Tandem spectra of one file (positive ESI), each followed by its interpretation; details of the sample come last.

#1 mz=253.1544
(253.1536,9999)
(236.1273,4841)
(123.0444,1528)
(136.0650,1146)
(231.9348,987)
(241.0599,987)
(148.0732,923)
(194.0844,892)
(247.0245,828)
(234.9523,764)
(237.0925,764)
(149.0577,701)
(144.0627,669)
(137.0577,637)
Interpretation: Ion formula probably C13H21N2O3+. Retention 0.7 min.

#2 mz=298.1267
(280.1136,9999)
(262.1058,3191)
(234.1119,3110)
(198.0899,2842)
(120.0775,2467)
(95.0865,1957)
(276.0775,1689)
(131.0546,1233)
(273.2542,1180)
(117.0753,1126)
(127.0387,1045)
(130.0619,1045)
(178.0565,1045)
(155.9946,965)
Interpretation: Ion formula C14H20NO6+; adduct and structure open. A better scan would help confirm this. Retention 0.7 min.

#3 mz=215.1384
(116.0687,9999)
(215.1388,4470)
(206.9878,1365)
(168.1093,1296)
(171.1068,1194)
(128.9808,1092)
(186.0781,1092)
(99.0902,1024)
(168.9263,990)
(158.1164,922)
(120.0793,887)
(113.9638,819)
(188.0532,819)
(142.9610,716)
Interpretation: Ion formula C10H19N2O3+; adduct and structure open. A better scan would help confirm this. Some main peaks are unassigned, so the spectrum may be mixed. Retention 0.6 min.

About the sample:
Organism or sample type: Homo sapiens
Mass spectrometer: maXis
Study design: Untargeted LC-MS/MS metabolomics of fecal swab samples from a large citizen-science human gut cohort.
Clinical group: unhealthy (not otherwise specified)
Material: feces
Extract: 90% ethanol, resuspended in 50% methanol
Project: AmericanGut3K dataset
Keywords: Fecal
MassIVE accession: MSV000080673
